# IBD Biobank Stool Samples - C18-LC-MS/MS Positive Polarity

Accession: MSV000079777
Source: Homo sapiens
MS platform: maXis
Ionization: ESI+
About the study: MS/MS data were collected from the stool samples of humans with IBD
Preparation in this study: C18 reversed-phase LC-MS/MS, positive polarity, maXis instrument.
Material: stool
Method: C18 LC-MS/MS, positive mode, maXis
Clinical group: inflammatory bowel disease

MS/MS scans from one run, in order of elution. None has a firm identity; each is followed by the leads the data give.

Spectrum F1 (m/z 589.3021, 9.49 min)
180.102 <52.3> = C10H14NO2+; 271.143 <4.2> = C16H19N2O2+; 297.121 <6.9> = C17H17N2O3+; 299.138 <100.0> = C17H19N2O3+; 300.142 <27.4>; 301.152 <10.2> = C17H21N2O3+; 303.168 <22.2> = C17H23N2O3+; 464.218 <17.4>; 465.221 <8.3>
Result: [M+H]+ of C33H40N4O6; a weak lead is C=CC1=C(C)C(Cc2[nH]c(Cc3[nH]c(C=C4NC(=O)C(C)=C4CC)c(C)c3CCC(=O)O)c(CCC(=O)O)c2C)NC1=O or something close to it. Class: Tetrapyrroles and derivatives. Estimated probability 0.51.

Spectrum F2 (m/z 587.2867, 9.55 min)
114.889 <5.4>; 120.081 <8.3> = C8H10N+; 164.919 <7.9>; 180.102 <16.3> = C10H14NO2+; 181.105 <7.8>; 183.042 <5.4>; 185.016 <6.4>; 186.897 <5.4>; 212.125 <5.3>; 219.169 <5.3> = C10H23N2O3+; 253.195 <5.5> = C19H25+; 256.139 <5.6>; 297.118 <8.3> = C12H17N4O5+; 299.137 <100.0> = C17H19N2O3+; 300.144 <17.8>; 301.151 <21.5>; 301.181 <5.9>; 303.174 <8.2> = C22H23O+; 317.211 <5.5> = C20H29O3+; 339.174 <5.3> = C25H23O+; 349.275 <6.2>; 363.345 <5.3>; 380.665 <5.8>; 413.228 <11.3> = C23H31N3O4+•; 417.221 <6.3> = C31H29O+; 428.157 <5.4> = C25H22N3O4+; 464.214 <15.6> = C26H30N3O5+; 465.222 <8.3>
Result: Ion C33H39N4O6+, likely [M+H]+ of C33H38N4O6; structure open. Class: Tetrapyrroles and derivatives. A better scan would help confirm this. Estimated probability 0.91.
Possible structures for C33H38N4O6 [M+H]+ (probability): C=CC1=C(C)C(=Cc2[nH]c(Cc3[nH]c(CC4NC(=O)C(C)=C4C=C)c(C)c3CCC(=O)O)c(CCC(=O)O)c2C)NC1=O (0.30); something else (0.70)

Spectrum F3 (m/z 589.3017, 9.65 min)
180.101 <33.4> = C10H14NO2+; 293.209 <5.1> = C18H29O3+; 299.138 <11.1> = C17H19N2O3+; 301.154 <100.0> = C17H21N2O3+; 302.157 <17.2>; 466.234 <10.8>; 467.233 <4.6> = C30H31N2O3+
Result: Ion C33H41N4O6+, likely [M+H]+ of C33H40N4O6; structure open. Estimated probability 0.95.
Possible structures for C33H40N4O6 [M+H]+ (probability): C=CC1=C(C)C(Cc2[nH]c(Cc3[nH]c(CC4NC(=O)C(C)=C4C=C)c(C)c3CCC(=O)O)c(CCC(=O)O)c2C)NC1=O (0.30); C=CC1=C(C)C(Cc2[nH]c(Cc3[nH]c(CC4NC(=O)C(C=C)=C4C)c(C)c3CCC(=O)O)c(CCC(=O)O)c2C)NC1=O (in silico) (0.03); something else (0.67)

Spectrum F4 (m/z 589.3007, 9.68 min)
122.059 <6.0> = C7H8NO+; 180.101 <29.2> = C10H14NO2+; 181.105 <5.3>; 293.210 <8.7> = C18H29O3+; 299.136 <11.9> = C17H19N2O3+; 301.154 <100.0> = C17H21N2O3+; 302.157 <19.5>; 303.165 <5.1> = C12H23N4O5+; 321.236 <4.0>; 466.232 <20.7> = C26H32N3O5+
Result: Ion C33H41N4O6+, likely [M+H]+ of C33H40N4O6; structure open. Estimated probability 0.93.
Possible structures for C33H40N4O6 [M+H]+ (probability): C=CC1=C(C)C(Cc2[nH]c(Cc3[nH]c(CC4NC(=O)C(C)=C4C=C)c(C)c3CCC(=O)O)c(CCC(=O)O)c2C)NC1=O (0.30); C=CC1=C(C)C(Cc2[nH]c(Cc3[nH]c(CC4NC(=O)C(C=C)=C4C)c(C)c3CCC(=O)O)c(CCC(=O)O)c2C)NC1=O (in silico) (0.03); something else (0.67)

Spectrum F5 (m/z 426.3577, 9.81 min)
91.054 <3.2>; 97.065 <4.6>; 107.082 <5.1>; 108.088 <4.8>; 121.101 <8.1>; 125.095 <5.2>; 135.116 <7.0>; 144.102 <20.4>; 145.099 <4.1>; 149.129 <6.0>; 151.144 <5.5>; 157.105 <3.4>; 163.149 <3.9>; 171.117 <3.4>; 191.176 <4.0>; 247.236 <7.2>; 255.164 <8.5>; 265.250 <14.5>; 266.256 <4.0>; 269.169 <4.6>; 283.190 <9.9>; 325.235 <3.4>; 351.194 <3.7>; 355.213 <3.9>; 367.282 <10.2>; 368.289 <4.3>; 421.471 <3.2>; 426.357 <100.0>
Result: Ion formula C25H48NO4+; adduct and structure open.

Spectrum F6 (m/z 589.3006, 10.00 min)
180.101 <31.9> = C10H14NO2+; 181.104 <6.7>; 297.122 <8.4> = C17H17N2O3+; 299.138 <100.0> = C17H19N2O3+; 300.142 <17.9>; 301.150 <7.4> = C12H21N4O5+; 303.168 <14.5> = C17H23N2O3+; 464.216 <16.8> = C26H30N3O5+; 465.219 <5.2>
Result: [M+H]+ of C33H40N4O6; a weak lead is C=CC1=C(C)C(Cc2[nH]c(Cc3[nH]c(C=C4NC(=O)C(C)=C4CC)c(C)c3CCC(=O)O)c(CCC(=O)O)c2C)NC1=O or something close to it. Estimated probability 0.51.

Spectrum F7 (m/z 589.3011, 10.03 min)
124.077 <4.3>; 180.101 <48.2> = C10H14NO2+; 181.104 <4.9>; 297.124 <7.4> = C17H17N2O3+; 299.138 <100.0> = C17H19N2O3+; 300.141 <21.4>; 301.150 <9.7> = C12H21N4O5+; 303.168 <15.2> = C17H23N2O3+; 464.216 <19.6> = C26H30N3O5+; 465.225 <4.6> = C28H33O6+
Result: [M+H]+ of C33H40N4O6; a weak lead is C=CC1=C(C)C(Cc2[nH]c(Cc3[nH]c(C=C4NC(=O)C(C)=C4CC)c(C)c3CCC(=O)O)c(CCC(=O)O)c2C)NC1=O or something close to it. Estimated probability 0.51.

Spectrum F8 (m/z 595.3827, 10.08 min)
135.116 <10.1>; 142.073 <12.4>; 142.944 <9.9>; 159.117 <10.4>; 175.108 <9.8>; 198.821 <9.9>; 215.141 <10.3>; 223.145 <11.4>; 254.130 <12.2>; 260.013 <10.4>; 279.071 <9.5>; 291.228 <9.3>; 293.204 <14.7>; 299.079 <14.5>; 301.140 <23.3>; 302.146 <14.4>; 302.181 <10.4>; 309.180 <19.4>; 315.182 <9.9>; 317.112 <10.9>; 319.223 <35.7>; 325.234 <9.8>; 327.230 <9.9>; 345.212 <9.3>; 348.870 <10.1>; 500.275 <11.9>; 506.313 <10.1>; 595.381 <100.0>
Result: Low-mass fragments fit 159.117 C12H15+, 135.116 C10H15+. No formula scored well. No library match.

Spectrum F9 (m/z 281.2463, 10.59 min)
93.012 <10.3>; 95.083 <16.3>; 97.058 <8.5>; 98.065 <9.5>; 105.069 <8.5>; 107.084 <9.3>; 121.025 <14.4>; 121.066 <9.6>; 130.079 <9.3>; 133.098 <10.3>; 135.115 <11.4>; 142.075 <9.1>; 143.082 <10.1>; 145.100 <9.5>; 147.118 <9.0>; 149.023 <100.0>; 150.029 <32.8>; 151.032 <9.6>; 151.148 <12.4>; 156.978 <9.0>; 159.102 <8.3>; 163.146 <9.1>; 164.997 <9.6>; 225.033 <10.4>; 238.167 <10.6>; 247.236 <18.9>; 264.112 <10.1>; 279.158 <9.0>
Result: Low-mass fragments fit 151.148 C11H19+, 107.084 C8H11+. No formula scored well. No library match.

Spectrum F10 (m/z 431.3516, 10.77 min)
111.078 <10.6>; 137.059 <7.6> = C8H9O2+; 137.093 <10.8>; 143.022 <7.3>; 151.075 <100.0> = C9H11O2+; 152.077 <9.9>; 154.134 <7.0>; 165.094 <19.8>; 173.094 <9.7>; 175.075 <7.9> = C11H11O2+; 177.093 <14.9>; 191.106 <11.3> = C12H15O2+; 193.125 <7.1>; 202.099 <7.6>; 203.141 <7.0>; 217.127 <7.7>; 221.114 <9.9>; 226.958 <7.8>; 249.263 <6.9>; 261.045 <8.1>; 274.906 <6.9>; 294.009 <8.3>; 347.872 <6.9>; 353.179 <10.2>; 367.223 <7.1>; 371.189 <7.5>; 384.333 <14.5>; 431.349 <12.4> = C28H47O3+ (precursor)
Result: Ion formula probably C28H47O3+. Estimated probability 0.80.

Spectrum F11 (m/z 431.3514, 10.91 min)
119.086 <7.2> = C9H11+; 123.117 <8.7> = C9H15+; 125.092 <8.4>; 135.077 <8.4>; 135.119 <8.5>; 139.996 <8.2>; 149.017 <9.6>; 151.014 <7.5>; 151.076 <100.0> = C9H11O2+; 169.025 <9.6>; 192.868 <7.6>; 203.180 <7.9>; 205.113 <7.3>; 209.194 <7.7>; 221.111 <10.6>; 222.118 <13.8>; 223.032 <7.6>; 239.082 <7.5>; 259.166 <8.1>; 314.054 <7.9>; 319.188 <21.3>; 320.256 <10.9>; 338.203 <13.7>; 339.221 <10.5>; 369.241 <7.5>; 387.251 <7.6>; 415.327 <8.4>; 429.317 <11.2>
Result: Ion formula probably C28H47O3+. Estimated probability 0.80.

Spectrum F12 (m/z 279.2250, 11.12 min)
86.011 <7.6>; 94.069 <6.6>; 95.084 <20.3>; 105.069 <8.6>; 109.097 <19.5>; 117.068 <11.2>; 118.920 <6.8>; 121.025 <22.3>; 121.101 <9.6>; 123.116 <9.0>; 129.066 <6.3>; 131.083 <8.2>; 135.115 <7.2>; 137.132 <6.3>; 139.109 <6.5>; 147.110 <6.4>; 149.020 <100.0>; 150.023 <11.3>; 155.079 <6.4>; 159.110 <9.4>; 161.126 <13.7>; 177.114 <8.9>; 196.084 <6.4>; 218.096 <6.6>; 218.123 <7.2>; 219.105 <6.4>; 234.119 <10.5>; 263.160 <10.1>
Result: No formula scored well. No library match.

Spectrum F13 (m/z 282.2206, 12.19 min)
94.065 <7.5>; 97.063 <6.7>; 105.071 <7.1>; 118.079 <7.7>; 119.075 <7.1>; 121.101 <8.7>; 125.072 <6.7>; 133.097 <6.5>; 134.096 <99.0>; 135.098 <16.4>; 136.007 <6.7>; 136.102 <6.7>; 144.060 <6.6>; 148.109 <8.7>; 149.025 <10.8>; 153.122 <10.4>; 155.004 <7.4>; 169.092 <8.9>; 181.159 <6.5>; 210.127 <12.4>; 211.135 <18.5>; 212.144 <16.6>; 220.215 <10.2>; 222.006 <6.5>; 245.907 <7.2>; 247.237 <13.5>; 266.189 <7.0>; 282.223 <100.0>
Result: Low-mass fragments fit 134.096 C9H12N+, 121.101 C9H13+, 94.065 C6H8N+. Formula candidates: C20H28N+ 0.39. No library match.

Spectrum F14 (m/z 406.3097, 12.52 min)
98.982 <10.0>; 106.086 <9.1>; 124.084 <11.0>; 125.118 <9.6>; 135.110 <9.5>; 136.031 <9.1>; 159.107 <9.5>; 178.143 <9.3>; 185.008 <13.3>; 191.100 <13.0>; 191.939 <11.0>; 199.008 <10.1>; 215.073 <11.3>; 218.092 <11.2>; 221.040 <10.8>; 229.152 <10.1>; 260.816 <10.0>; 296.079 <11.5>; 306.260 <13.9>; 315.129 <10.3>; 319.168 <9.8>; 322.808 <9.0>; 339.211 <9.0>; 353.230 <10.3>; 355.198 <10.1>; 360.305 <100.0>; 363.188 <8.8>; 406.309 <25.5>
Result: Neutral losses: CH2O2 to 360.305. Low-mass fragments fit 106.086 C4H12NO2+. No formula scored well. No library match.

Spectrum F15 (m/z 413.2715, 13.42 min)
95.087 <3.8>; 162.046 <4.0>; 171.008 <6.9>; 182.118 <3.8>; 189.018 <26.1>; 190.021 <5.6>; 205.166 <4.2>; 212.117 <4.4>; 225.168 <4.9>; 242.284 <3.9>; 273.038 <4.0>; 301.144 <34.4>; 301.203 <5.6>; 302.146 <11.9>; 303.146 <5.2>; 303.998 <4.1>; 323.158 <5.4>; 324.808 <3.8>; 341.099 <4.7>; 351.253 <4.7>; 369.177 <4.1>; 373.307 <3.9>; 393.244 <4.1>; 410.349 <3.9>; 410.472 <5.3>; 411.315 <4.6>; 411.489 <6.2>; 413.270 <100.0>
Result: Ion formula probably C23H41O4S+.

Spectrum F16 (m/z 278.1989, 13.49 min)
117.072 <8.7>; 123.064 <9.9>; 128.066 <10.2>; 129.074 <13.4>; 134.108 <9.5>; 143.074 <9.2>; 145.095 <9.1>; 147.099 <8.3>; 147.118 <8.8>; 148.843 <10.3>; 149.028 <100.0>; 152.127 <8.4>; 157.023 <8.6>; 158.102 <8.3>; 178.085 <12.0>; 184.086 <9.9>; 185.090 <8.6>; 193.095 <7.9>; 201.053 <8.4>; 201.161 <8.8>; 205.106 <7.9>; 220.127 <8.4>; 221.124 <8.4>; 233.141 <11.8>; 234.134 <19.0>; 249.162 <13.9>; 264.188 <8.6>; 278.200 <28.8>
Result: Neutral losses: C2H7N to 233.141. No formula scored well. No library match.

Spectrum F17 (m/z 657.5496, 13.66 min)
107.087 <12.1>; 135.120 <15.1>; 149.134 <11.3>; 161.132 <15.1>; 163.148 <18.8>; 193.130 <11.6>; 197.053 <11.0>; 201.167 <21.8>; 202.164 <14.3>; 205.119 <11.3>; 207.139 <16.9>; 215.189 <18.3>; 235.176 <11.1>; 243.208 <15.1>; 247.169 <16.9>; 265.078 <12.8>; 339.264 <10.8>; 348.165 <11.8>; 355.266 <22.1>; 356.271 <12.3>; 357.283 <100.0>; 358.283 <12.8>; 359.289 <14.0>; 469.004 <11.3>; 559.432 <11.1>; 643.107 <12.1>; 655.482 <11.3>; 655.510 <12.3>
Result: Low-mass fragments fit 163.148 C12H19+, 161.132 C12H17+. No formula scored well. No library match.

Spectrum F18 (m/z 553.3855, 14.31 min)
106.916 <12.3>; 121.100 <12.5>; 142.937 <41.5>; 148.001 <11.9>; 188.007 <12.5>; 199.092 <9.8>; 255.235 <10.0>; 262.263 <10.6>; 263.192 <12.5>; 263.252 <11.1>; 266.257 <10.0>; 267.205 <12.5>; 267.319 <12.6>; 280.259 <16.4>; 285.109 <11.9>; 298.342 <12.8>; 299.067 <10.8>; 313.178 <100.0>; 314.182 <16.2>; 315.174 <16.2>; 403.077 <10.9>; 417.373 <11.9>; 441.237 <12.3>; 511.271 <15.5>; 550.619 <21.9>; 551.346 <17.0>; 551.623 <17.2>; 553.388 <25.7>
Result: [M+Na]+ of C33H54O5; a weak lead is vitamin e succinate, Cc1c(C)c2c(c(C)c1OC(=O)CCC(=O)O)CCC(C)(CCCC(C)CCCC(C)CCCC(C)C)O2 or something close to it. Some main peaks are unassigned, so the spectrum may be mixed.

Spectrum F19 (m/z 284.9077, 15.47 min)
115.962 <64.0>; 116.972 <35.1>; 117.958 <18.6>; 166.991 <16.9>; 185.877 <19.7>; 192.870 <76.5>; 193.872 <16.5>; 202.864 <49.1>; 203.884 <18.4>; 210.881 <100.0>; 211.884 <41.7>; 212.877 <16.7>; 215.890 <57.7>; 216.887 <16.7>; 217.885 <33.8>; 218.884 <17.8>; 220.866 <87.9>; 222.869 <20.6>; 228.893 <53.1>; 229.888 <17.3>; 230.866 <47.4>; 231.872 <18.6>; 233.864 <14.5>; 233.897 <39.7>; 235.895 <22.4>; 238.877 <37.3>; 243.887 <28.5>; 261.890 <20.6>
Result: Likely inorganic or metal-containing ion. Estimated probability 0.80.
